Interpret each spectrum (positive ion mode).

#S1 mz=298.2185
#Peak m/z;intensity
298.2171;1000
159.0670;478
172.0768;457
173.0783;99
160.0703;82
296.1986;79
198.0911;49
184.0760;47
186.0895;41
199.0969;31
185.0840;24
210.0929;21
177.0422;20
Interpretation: [M+H]+ of C20H27NO; a weak lead is CCCCCCCCC=CCc1cc(=O)c2ccccc2[nH]1 or something close to it. Class: Quinolines and derivatives. Estimated probability 0.51. RT = 275 s.
Assigned peaks: 172.0768: C11H10NO+ (loss of C9H18) | 184.0760: C12H10NO+ (loss of C8H18) | 186.0895: C12H12NO+ (loss of C8H16) | 198.0911: C13H12NO+ (loss of C7H16) | 298.2171: C20H28NO+ precursor
Chance of each structure for C20H27NO [M+H]+: CCCCCCCCC=CCc1cc(=O)c2ccccc2[nH]1: 0.51 | 2-[(E)-dec-1-enyl]-1-methylquinolin-4-one, CCCCCCCCC=Cc1cc(=O)c2ccccc2n1C: 0.06 | 2-octyl-1-prop-1-enylquinolin-4-one, CC=Cn1c(CCCCCCCC)cc(=O)c2ccccc21: 0.04 | something else: 0.39

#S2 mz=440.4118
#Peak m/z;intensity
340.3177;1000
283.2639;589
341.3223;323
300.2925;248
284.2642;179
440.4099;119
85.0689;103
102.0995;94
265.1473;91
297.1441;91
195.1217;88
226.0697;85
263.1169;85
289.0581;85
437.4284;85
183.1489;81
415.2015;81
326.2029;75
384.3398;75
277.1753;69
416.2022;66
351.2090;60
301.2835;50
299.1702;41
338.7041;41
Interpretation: Likely formula C27H53NO3 ([M+H]+, ion C27H54NO3+). This scan alone may not settle the call. Estimated probability 0.72. RT = 327 s.
Assigned peaks: 283.2639: C18H35O2+ (loss of C9H19NO) | 300.2925: C18H38NO2+ (loss of C9H16O) | 340.3177: C21H42NO2+ (loss of C6H12O) | 440.4099: C27H54NO3+ precursor
Chance of each structure for C27H53NO3 [M+H]+: CCCCCCCCCCCCCCCC(=O)OCCN1C(C)(C)CC(O)CC1(C)C (in silico): 0.12 | something else: 0.88

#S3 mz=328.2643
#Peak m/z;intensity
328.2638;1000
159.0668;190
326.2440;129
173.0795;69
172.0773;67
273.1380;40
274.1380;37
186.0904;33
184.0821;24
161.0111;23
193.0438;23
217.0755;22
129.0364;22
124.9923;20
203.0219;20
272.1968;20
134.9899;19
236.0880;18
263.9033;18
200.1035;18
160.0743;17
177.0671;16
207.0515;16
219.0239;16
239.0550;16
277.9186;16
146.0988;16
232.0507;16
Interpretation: Tentative composition C22H34NO+. RT = 339 s

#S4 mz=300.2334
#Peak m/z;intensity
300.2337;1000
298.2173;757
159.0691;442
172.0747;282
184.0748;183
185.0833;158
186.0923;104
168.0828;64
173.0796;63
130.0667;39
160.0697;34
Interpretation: The ion is C20H30NO+. RT = 298 s

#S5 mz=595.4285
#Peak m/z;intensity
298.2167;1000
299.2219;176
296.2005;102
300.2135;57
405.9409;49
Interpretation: Tentative composition C40H55N2O2+. Estimated probability 0.81. RT = 286 s.
Assigned peaks: 296.2005: C20H26NO+ | 298.2167: C20H28NO+

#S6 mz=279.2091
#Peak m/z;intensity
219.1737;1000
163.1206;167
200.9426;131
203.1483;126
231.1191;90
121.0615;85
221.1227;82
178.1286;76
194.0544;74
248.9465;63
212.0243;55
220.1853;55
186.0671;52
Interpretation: Likely formula C16H26N2O2 ([M+H]+, ion C16H27N2O2+). This scan alone may not settle the call. Estimated probability 0.72. RT = 284 s.
Assigned peaks: 219.1737: C15H23O+ (loss of CH4N2O)
Chance of each structure for C16H26N2O2 [M+H]+: CN(Cc1cc(C(C)(C)C)c(O)c(C(C)(C)C)c1)N=O (in silico): 0.10 | (3,5-ditert-butyl-4-hydroxyphenyl)methylurea, CC(C)(C)c1cc(CNC(N)=O)cc(C(C)(C)C)c1O: 0.08 | something else: 0.82

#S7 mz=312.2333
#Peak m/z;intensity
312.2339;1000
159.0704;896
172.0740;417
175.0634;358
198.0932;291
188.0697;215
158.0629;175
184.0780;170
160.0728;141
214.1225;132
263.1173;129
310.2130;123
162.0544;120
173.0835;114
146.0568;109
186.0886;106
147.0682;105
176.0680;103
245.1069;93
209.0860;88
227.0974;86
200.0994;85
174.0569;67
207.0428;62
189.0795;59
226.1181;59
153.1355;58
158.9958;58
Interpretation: The ion is C21H30NO+. This scan alone may not settle the call. Much of the strong signal is not assigned to this ion. RT = 302 s

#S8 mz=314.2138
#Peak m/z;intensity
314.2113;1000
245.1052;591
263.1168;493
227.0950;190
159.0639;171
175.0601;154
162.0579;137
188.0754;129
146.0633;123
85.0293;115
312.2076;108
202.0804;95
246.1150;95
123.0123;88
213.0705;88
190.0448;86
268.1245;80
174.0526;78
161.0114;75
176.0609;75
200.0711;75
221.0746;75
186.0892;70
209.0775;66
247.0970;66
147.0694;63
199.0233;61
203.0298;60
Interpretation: Tentative composition C20H28NO2+. This scan alone may not settle the call. Much of the strong signal is not assigned to this ion. RT = 315 s

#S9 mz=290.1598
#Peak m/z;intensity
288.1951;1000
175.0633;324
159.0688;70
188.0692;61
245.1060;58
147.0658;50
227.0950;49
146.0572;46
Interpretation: Probably not a sample metabolite as such: calcium adduct ion, CaC13H29NOCl+. Estimated probability 0.60. RT = 316 s

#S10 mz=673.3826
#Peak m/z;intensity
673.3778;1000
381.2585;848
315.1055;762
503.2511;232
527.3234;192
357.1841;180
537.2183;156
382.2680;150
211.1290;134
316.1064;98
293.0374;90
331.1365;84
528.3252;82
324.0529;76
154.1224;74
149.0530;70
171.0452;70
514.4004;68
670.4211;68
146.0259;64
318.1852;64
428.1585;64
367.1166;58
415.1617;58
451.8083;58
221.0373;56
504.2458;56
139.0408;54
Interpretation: Tentative composition C32H58NaO13+. Estimated probability 0.56. RT = 294 s.
Assigned peaks: 139.0408: C7H7O3+ | 171.0452: C11H7O2+ | 211.1290: C10H20NaO3+ | 381.2585: C20H38NaO5+ | 415.1617: C17H28NaO10+ | 673.3778: C32H58NaO13+ precursor
Chance of each structure for C32H58O13 [M+Na]+: Rha-Rha-C10-C10, CCCCCCCC(CC(=O)O)OC(=O)CC(CCCCCCC)OC1OC(C)C(O)C(O)C1OC1OC(C)C(O)C(O)C1O: 0.38 | something else: 0.62

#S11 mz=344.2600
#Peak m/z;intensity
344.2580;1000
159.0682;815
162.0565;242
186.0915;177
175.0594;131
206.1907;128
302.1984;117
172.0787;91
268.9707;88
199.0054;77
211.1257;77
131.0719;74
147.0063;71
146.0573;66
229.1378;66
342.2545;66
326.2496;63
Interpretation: Tentative composition C22H34NO2+. Estimated probability 0.61. RT = 344 s.
Assigned peaks: 162.0565: C9H8NO2+ (loss of C13H26) | 186.0915: C12H12NO+ (loss of C10H22O) | 206.1907: C14H24N+ (loss of C8H10O2) | 326.2496: C22H32NO+ (loss of H2O)
Chance of each structure for C22H33NO2 [M+H]+: 1-hydroxy-2-tridecylquinolin-4-one, CCCCCCCCCCCCCc1cc(=O)c2ccccc2n1O: 0.30 | 2-(13-hydroxytridecyl)quinolin-8-ol, OCCCCCCCCCCCCCc1ccc2cccc(O)c2n1: 0.04 | something else: 0.66

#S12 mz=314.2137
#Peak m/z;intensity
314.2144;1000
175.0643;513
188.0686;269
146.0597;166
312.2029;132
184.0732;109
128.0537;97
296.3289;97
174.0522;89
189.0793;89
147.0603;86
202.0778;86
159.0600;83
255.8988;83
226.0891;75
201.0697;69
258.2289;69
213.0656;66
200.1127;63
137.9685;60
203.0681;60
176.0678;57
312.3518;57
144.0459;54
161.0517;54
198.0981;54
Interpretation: Tentative composition C20H28NO2+. RT = 362 s

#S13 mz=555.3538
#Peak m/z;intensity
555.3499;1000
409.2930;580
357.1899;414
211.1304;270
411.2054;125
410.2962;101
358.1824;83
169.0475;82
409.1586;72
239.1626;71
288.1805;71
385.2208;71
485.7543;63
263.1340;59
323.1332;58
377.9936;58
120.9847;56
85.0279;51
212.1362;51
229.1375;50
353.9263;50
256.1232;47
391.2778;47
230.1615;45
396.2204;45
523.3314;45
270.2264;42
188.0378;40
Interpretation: Likely formula C28H52O9 ([M+Na]+, ion C28H52NaO9+). This scan alone may not settle the call. Estimated probability 0.72. RT = 348 s.
Assigned peaks: 391.2778: C22H40NaO4+ (loss of C6H12O5) | 409.2930: C22H42NaO5+ (loss of C6H10O4) | 555.3499: C28H52NaO9+ precursor
Chance of each structure for C28H52O9 [M+Na]+: CCCCCCCCCC(CC(=O)O)OC(=O)CC(CCCCCCC)OC1OC(C)C(O)C(O)C1O: 0.30 | CCCCCCCCCC(CC(=O)OC(CCCCCCC)CC(=O)O)OC1OC(C)C(O)C(O)C1O: 0.10 | something else: 0.60

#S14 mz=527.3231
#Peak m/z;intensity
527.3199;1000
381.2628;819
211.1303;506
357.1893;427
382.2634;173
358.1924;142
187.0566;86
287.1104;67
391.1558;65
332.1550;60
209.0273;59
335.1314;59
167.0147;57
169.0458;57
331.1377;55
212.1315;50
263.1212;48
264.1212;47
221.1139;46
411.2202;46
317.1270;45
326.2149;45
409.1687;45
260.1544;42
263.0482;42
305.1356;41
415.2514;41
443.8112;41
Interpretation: [M+Na]+ of C26H48O9; a weak lead is Rha-C10-C10, CCCCCCCC(CC(=O)O)OC(=O)CC(CCCCCCC)OC1OC(C)C(O)C(O)C1O or something close to it. Class: Fatty Acyls. Estimated probability 0.70. RT = 315 s.
Assigned peaks: 169.0458: C6H10NaO4+ | 187.0566: C6H12NaO5+ | 221.1139: C11H18NaO3+ | 527.3199: C26H48NaO9+ precursor
Chance of each structure for C26H48O9 [M+Na]+: Rha-C10-C10, CCCCCCCC(CC(=O)O)OC(=O)CC(CCCCCCC)OC1OC(C)C(O)C(O)C1O: 0.70 | CCCCCCCCC(OC(=O)CC(CCCCCCC)OC1OC(C)C(O)C(O)C1O)C(=O)O: 0.04 | something else: 0.26

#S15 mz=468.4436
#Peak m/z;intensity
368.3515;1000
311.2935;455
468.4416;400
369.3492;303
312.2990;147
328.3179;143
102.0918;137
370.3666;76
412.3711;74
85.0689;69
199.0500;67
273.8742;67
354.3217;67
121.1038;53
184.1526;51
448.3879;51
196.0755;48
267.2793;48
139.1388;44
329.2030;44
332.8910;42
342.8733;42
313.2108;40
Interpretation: [M+H]+ of C29H57NO3; a weak lead is CCCCCCCCCCCCCCCCCC(=O)OCCN1C(C)(C)CC(O)CC1(C)C or something close to it. Class: Fatty Acyls. Estimated probability 0.59. RT = 358 s.
Assigned peaks: 102.0918: C5H12NO+ | 311.2935: C20H39O2+ (loss of C9H19NO) | 328.3179: C20H42NO2+ (loss of C9H16O) | 368.3515: C23H46NO2+ (loss of C6H12O) | 369.3492: C27H45+ (loss of C2H13NO3) | 370.3666: C23H48NO2+ (loss of C6H10O) | 468.4416: C29H58NO3+ precursor
Chance of each structure for C29H57NO3 [M+H]+: CCCCCCCCCCCCCCCCCC(=O)OCCN1C(C)(C)CC(O)CC1(C)C: 0.59 | something else: 0.41

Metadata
Organism: Pseudomonas aeruginosa
Instrument: microTOF LC
Study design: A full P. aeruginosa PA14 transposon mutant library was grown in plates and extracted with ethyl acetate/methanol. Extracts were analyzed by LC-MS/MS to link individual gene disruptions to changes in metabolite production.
Extract: ethyl acetate/methanol
Genotype: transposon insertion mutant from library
Strain: PA14
Project: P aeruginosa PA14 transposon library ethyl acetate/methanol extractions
Tags: proteomics
